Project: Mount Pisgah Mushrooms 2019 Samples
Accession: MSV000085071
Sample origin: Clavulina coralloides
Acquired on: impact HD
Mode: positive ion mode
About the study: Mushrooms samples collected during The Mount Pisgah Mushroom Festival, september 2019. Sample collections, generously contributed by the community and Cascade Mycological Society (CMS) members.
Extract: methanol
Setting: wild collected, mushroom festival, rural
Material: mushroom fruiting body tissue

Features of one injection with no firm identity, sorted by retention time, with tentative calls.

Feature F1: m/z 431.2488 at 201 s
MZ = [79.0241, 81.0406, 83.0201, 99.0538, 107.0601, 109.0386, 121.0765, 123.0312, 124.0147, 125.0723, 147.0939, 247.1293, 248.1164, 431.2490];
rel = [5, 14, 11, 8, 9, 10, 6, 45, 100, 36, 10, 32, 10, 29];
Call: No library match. No confident formula. Low-mass fragments fit 121.0765 C7H9N2+, 107.0601 C6H7N2+.

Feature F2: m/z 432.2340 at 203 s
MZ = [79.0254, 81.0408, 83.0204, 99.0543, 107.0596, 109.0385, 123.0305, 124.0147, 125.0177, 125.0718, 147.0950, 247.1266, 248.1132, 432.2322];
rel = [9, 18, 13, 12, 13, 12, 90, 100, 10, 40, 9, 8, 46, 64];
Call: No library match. No confident formula. Low-mass fragments fit 125.0718 C6H9N2O+, 107.0596 C6H7N2+.

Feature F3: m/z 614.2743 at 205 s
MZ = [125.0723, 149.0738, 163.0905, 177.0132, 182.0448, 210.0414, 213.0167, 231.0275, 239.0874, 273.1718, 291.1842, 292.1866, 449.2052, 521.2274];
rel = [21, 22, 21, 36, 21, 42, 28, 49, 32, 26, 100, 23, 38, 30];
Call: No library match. No confident formula.

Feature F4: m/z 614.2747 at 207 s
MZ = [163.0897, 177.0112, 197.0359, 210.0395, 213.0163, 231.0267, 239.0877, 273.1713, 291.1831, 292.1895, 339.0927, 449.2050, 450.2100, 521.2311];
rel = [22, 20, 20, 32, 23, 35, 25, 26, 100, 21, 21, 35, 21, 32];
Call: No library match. No confident formula.

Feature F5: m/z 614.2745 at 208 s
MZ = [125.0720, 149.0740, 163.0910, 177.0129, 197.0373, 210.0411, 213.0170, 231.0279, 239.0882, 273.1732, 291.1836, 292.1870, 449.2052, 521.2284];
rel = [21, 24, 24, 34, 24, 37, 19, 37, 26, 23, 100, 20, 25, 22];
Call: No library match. No confident formula.

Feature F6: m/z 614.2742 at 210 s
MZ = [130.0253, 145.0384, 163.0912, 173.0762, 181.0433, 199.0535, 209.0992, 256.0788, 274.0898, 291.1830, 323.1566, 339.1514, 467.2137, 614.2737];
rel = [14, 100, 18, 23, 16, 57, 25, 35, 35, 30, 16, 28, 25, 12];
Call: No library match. No confident formula.

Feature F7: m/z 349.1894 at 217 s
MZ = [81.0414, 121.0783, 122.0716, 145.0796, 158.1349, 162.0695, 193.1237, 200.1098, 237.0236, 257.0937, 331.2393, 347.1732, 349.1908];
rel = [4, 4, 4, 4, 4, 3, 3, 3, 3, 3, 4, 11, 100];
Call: Tentative composition C20H26N2NaO2+. This ion alone may not settle the call.

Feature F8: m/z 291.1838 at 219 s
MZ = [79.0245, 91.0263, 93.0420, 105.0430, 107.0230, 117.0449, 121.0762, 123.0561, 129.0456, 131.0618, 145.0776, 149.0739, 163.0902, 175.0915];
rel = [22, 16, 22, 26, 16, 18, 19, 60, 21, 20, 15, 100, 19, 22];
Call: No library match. No confident formula. Low-mass fragments fit 121.0762 C7H9N2+, 117.0449 C7H5N2+.

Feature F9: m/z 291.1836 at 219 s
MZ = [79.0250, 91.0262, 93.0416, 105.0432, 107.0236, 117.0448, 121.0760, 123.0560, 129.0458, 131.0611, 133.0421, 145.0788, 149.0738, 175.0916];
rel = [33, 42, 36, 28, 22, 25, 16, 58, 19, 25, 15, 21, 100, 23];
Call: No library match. No confident formula. Low-mass fragments fit 121.0760 C7H9N2+, 117.0448 C7H5N2+.

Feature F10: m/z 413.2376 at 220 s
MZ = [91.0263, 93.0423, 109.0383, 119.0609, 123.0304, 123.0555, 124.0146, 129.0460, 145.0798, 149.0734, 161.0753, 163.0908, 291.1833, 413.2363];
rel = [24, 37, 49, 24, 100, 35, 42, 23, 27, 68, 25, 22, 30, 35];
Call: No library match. No confident formula. Low-mass fragments fit 123.0555 C6H7N2O+, 119.0609 C7H7N2+.

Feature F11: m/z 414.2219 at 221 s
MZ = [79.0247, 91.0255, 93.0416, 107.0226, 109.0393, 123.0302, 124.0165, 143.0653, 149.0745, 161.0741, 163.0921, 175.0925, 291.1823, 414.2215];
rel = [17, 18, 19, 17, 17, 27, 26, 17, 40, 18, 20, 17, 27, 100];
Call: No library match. No confident formula. Low-mass fragments fit 109.0393 C5H5N2O+.

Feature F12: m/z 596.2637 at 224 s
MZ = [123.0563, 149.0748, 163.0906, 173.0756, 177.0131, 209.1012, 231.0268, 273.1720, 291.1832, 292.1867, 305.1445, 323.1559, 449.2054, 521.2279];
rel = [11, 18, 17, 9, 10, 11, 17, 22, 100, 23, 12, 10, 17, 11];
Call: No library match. No confident formula.

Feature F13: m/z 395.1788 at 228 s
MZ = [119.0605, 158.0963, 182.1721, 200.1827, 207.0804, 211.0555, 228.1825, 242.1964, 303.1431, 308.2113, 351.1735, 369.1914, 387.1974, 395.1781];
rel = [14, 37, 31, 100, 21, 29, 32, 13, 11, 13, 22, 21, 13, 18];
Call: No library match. No confident formula. Low-mass fragments fit 158.0963 C11H12N+, 119.0605 C7H7N2+.

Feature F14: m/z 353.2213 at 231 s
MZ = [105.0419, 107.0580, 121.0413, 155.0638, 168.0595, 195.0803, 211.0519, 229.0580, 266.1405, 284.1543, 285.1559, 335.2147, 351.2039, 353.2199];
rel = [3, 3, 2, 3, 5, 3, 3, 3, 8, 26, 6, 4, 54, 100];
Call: Tentative composition C20H30N2NaO2+. This scan alone may not settle the call.

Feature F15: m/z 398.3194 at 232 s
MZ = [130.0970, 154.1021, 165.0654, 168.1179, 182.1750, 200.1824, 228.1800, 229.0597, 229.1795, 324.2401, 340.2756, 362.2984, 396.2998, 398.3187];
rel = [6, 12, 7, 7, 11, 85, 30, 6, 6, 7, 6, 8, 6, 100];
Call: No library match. No confident formula. Low-mass fragments fit 130.0970 C5H12N3O+.

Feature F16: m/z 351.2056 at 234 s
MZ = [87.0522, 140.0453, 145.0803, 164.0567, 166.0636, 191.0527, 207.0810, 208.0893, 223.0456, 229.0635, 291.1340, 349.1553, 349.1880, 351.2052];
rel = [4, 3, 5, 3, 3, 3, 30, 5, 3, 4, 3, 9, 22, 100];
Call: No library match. No confident formula. Low-mass fragments fit 140.0453 C5H6N3O2+.

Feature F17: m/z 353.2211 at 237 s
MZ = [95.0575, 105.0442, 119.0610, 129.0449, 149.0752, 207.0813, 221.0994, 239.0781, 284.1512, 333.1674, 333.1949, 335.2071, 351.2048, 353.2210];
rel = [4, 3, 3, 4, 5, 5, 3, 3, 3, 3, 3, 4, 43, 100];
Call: Tentative composition C20H30N2NaO2+. This scan alone may not settle the call.

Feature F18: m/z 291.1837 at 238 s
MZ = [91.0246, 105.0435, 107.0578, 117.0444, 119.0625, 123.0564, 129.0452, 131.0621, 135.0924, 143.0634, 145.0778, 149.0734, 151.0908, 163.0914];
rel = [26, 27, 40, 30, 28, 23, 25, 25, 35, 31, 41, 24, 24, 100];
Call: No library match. No confident formula. Low-mass fragments fit 117.0444 C7H5N2+.

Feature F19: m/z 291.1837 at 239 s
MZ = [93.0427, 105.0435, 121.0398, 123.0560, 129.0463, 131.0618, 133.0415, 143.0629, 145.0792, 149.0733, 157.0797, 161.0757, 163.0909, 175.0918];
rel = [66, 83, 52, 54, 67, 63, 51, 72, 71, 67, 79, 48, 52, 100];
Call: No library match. No confident formula.

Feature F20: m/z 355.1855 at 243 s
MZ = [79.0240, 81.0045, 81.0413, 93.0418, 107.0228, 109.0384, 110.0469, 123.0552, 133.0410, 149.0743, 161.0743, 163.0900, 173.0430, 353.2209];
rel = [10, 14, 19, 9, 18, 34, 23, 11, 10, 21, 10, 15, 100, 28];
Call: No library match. No confident formula.

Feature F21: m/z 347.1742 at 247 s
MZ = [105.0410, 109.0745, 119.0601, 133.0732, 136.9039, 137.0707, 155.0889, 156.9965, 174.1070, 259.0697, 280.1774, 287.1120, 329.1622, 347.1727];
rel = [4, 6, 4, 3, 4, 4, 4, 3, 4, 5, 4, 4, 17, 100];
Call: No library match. No confident formula. Neutral losses: H2O to 329.1622. Low-mass fragments fit 119.0601 C7H7N2+.

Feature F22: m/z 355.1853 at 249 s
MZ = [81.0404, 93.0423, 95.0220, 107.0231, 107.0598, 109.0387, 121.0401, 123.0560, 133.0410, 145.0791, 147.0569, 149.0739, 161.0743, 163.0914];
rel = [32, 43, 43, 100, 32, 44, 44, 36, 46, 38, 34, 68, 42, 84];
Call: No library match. No confident formula. Low-mass fragments fit 107.0598 C6H7N2+, 107.0231 C5H3N2O+.

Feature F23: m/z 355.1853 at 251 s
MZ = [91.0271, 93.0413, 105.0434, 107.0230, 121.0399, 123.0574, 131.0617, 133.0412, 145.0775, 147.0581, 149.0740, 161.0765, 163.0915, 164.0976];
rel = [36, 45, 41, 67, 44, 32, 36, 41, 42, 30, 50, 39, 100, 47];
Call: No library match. No confident formula.

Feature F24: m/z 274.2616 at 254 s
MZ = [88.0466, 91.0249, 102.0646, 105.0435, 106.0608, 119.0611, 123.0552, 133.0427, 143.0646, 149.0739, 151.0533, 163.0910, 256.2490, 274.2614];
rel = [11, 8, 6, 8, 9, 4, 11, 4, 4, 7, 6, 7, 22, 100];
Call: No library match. No confident formula.

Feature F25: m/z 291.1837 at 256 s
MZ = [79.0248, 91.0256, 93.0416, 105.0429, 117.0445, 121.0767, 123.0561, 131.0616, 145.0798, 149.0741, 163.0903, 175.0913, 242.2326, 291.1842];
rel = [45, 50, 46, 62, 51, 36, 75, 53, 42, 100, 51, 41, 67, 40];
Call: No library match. No confident formula. Low-mass fragments fit 117.0445 C7H5N2+.

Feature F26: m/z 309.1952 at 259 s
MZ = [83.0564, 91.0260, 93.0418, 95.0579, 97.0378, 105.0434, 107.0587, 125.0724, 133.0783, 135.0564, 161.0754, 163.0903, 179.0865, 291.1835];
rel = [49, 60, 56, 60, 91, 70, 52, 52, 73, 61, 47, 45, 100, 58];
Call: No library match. No confident formula. Neutral losses: H2O to 291.1835.

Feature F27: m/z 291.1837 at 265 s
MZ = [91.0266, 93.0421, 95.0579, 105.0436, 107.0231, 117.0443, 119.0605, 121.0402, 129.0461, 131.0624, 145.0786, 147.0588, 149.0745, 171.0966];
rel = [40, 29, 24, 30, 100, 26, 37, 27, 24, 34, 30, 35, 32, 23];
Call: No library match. No confident formula. Low-mass fragments fit 119.0605 C7H7N2+, 117.0443 C7H5N2+.

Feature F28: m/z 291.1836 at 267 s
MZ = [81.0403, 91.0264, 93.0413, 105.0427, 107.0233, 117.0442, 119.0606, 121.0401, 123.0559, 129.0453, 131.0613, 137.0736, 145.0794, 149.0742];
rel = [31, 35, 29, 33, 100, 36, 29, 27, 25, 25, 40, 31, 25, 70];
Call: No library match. No confident formula. Low-mass fragments fit 119.0606 C7H7N2+, 117.0442 C7H5N2+.

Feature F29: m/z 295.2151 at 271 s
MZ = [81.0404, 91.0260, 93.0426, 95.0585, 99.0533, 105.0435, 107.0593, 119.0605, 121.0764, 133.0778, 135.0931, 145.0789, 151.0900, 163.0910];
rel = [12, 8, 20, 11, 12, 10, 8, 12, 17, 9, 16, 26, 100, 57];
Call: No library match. No confident formula. Low-mass fragments fit 121.0764 C7H9N2+, 119.0605 C7H7N2+.
